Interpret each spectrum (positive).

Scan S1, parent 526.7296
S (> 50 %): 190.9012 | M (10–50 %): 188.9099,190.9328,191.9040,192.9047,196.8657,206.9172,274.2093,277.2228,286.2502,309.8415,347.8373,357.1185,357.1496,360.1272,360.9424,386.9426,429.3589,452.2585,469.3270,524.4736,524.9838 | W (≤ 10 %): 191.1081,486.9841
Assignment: Reads as inorganic or metal-containing ion. A better scan would help confirm this. RT 546 s.

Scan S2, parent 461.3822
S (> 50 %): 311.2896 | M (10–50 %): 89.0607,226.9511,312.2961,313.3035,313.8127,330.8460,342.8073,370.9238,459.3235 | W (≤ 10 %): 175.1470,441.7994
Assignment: Best ion formula, uncertain: C26H53O6+. A better scan would help confirm this. Some main peaks are unassigned, so the spectrum may be mixed. RT 493 s.

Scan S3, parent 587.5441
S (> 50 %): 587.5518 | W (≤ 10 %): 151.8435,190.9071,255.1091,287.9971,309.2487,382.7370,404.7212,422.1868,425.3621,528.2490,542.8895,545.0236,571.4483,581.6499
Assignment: Best ion formula, uncertain: C36H72N2NaO2+. Another ion of the same compound would help confirm this. RT 514 s.

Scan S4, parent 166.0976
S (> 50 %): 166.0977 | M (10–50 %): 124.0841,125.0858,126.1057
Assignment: The ion is C8H12N3O+. A better scan would help confirm this. RT 545 s.

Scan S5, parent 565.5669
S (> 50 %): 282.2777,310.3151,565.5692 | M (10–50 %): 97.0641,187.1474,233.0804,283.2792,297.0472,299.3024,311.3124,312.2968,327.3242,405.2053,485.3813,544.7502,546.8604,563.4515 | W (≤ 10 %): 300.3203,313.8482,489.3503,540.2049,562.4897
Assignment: The ion is C36H73N2O2+. A better scan would help confirm this. RT 512 s.

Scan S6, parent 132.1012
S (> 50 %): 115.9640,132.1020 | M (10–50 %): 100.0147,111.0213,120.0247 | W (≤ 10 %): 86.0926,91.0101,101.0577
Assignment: The ion is C6H14NO2+. A better scan would help confirm this. Some main peaks are unassigned, so the spectrum may be mixed. RT 554 s.

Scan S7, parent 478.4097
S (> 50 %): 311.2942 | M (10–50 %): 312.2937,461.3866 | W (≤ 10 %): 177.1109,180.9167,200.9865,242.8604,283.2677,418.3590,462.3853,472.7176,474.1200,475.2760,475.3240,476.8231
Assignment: The ion is C26H56NO6+. Some main peaks are unassigned, so the spectrum may be mixed. RT 493 s.

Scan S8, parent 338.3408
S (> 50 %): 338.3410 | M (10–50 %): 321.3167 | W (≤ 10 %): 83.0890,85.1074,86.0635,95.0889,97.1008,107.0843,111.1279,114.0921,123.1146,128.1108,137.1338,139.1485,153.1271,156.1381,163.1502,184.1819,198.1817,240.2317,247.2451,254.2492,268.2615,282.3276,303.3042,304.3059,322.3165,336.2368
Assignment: A weak lead: FA 22:1 amide, C22H43NO, [M+H]+. RT 504 s.
Assigned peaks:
  97.1008 C7H13+
  107.0843 C8H11+
  114.0921 C6H12NO+
  137.1338 C10H17+
  139.1485 C10H19+
  153.1271 C10H17O+
  156.1381 C9H18NO+
  163.1502 C12H19+
  240.2317 C15H30NO+
  254.2492 C16H32NO+
  268.2615 C17H34NO+
  303.3042 C22H39+
  321.3167 C22H41O+
  338.3410 C22H44NO+ precursor

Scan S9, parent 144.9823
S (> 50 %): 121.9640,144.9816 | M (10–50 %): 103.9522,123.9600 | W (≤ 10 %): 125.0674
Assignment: Reads as inorganic or metal-containing ion. RT 502 s.

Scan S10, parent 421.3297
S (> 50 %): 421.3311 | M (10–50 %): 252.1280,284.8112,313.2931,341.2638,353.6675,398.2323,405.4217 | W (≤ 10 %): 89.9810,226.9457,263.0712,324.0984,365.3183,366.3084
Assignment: Best ion formula, uncertain: C24H46NaO4+. Another ion of the same compound would help confirm this. RT 497 s.

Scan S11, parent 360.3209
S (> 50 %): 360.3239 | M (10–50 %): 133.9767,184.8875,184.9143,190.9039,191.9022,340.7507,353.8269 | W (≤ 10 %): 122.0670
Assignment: Best ion formula, uncertain: C22H43NNaO+. Another ion of the same compound would help confirm this. RT 504 s.

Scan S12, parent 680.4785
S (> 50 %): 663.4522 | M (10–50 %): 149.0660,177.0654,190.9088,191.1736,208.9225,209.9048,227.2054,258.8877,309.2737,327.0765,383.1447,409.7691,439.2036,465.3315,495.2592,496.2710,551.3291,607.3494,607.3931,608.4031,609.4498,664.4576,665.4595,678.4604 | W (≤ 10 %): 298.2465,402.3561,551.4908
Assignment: Best ion formula, uncertain: C42H67NO4P+. Another ion of the same compound would help confirm this. RT 540 s.
Assigned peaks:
  327.0765 C18H16O4P+
  383.1447 C22H24O4P+
  439.2036 C26H32O4P+
  551.3291 C34H48O4P+
  607.3931 C38H56O4P+
  609.4498 C39H62O3P+
  663.4522 C42H64O4P+

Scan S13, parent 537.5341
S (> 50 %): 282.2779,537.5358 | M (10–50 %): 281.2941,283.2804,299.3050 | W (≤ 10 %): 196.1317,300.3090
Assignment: [M+H]+ of C34H68N2O2; a weak lead is N-[2-(hexadecanoylamino)ethyl]hexadecanamide, CCCCCCCCCCCCCCCC(=O)NCCNC(=O)CCCCCCCCCCCCCCC or something close to it. Class: Fatty Acyls. RT 533 s.
Ranked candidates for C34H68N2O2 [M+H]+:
  N-[2-(hexadecanoylamino)ethyl]hexadecanamide, CCCCCCCCCCCCCCCC(=O)NCCNC(=O)CCCCCCCCCCCCCCC: 68%
  none of these: 32%
Assigned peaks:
  281.2941 C18H37N2+
  282.2779 C18H36NO+
  299.3050 C18H39N2O+
  537.5358 C34H69N2O2+ precursor

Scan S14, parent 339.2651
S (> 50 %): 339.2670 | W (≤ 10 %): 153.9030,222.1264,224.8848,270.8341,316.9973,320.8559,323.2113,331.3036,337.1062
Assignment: Best ion formula, uncertain: C22H36NaO+. Another ion of the same compound would help confirm this. RT 495 s.

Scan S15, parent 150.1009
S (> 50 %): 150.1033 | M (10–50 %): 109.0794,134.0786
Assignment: Best ion formula, uncertain: C8H12N3+. A better scan would help confirm this. RT 549 s.

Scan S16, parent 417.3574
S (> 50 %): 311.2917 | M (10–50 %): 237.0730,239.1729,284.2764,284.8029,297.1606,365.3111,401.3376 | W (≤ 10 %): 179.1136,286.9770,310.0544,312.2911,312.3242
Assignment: Best ion formula, uncertain: C24H49O5+. Some main peaks are unassigned, so the spectrum may be mixed. RT 495 s.

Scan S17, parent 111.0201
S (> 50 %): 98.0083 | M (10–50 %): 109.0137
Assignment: Best ion formula, uncertain: C2H8O3P+. A better scan would help confirm this. RT 551 s.

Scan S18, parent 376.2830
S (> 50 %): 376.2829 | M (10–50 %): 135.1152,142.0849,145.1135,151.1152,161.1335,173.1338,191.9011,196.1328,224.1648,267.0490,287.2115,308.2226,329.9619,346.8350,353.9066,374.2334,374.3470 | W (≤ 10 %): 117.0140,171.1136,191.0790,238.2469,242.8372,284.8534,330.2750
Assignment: Best ion formula, uncertain: C23H38NO3+. RT 519 s.

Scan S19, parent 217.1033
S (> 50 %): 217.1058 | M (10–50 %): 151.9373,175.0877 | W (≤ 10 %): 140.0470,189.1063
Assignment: Reads as inorganic or metal-containing ion. A better scan would help confirm this. RT 535 s.

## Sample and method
Sample origin: Homo sapiens
Acquired on: maXis
Study design: Skin swabs from healthy women were analysed by LC-MS/MS to study chemical changes on facial skin relevant to a beauty product. Samples come from several skin sites (A and B series, sites 01-03) across panelists and plates, with blanks and a reference personal care product.
Extract: ethanol-water 1:1
Material: facial skin swab
Clinical group: healthy
Method: C18 reverse phase, ESI positive, maXis
Title: Shiseido skin samples
